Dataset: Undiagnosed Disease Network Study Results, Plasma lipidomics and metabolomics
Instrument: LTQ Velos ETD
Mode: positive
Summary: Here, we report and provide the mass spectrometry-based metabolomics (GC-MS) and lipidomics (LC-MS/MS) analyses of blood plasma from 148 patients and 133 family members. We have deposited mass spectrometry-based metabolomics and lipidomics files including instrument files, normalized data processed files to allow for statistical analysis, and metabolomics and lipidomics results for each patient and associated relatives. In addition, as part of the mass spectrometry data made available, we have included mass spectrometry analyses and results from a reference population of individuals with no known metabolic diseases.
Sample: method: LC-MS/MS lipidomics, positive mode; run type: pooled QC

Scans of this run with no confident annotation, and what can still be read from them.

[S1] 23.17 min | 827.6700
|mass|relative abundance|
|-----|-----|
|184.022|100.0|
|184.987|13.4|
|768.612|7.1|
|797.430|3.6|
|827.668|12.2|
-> Best ion formula, uncertain: C48H93NO7P+. What was isolated is the M+1 isotope of that ion.

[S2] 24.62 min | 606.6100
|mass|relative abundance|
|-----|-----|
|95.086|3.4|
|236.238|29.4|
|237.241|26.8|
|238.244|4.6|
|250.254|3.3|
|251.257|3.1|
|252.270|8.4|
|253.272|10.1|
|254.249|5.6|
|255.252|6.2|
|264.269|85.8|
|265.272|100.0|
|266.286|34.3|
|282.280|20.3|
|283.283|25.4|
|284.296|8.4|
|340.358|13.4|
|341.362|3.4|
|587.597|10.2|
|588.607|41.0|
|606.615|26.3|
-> Best ion formula, uncertain: C40H78NO2+. What was isolated is the M+2 isotope of that ion.

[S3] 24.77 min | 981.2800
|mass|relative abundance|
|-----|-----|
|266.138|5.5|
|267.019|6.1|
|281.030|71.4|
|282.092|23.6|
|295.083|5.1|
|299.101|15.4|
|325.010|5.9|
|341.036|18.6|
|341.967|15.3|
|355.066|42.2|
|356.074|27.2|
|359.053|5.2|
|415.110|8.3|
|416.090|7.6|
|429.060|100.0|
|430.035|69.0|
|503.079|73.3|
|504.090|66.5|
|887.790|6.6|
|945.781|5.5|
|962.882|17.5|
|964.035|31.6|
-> Likely siloxane background ion. A better scan would help confirm this.

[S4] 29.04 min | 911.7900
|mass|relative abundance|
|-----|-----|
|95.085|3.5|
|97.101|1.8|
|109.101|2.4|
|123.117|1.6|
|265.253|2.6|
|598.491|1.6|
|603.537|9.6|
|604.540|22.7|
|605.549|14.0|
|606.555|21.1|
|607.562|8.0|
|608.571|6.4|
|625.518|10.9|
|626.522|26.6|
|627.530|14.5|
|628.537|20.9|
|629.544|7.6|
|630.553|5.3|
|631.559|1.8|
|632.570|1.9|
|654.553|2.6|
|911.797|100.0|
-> Fragments with one fitting formula: 123.117 C9H15+, 109.101 C8H13+, 97.101 C7H13+, 95.085 C7H11+. No formula scored well. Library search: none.

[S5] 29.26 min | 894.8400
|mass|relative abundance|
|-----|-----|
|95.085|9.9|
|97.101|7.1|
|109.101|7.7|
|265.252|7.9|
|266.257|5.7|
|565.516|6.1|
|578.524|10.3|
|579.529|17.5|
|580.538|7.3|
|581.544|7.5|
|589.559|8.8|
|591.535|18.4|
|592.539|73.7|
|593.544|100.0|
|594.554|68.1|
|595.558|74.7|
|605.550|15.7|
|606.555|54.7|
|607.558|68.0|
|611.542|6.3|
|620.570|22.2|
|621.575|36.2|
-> The ion is C56H110NO6+. What was isolated is the M+2 isotope of that ion.

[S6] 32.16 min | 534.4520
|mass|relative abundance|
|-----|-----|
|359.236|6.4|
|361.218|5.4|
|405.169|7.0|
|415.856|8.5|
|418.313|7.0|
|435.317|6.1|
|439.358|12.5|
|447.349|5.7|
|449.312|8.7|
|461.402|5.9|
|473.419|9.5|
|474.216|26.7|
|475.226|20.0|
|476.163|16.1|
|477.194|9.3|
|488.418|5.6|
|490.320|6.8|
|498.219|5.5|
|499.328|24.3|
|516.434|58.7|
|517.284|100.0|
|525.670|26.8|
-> Best ion formula, uncertain: C33H60NO4+.

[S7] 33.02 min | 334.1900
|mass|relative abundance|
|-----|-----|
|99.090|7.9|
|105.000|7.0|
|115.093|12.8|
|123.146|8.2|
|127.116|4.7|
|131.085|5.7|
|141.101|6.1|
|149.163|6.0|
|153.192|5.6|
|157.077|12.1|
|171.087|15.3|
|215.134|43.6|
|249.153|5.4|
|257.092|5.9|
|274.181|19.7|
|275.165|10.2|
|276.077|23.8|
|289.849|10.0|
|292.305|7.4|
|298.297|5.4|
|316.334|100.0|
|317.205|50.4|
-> Fragments with one fitting formula: 171.087 C6H11N4O2+, 157.077 C10H9N2+, 131.085 C10H11+. No formula scored well. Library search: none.

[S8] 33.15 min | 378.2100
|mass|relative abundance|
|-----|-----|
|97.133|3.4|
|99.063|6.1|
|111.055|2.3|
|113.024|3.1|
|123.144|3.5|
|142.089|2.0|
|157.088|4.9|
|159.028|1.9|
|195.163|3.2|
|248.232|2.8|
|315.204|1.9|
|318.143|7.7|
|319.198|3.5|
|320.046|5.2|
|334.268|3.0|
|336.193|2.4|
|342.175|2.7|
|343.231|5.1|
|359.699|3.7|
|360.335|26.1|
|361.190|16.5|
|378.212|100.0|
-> Fragments with one fitting formula: 113.024 C5H5O3+, 111.055 C5H7N2O+. No formula scored well. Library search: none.
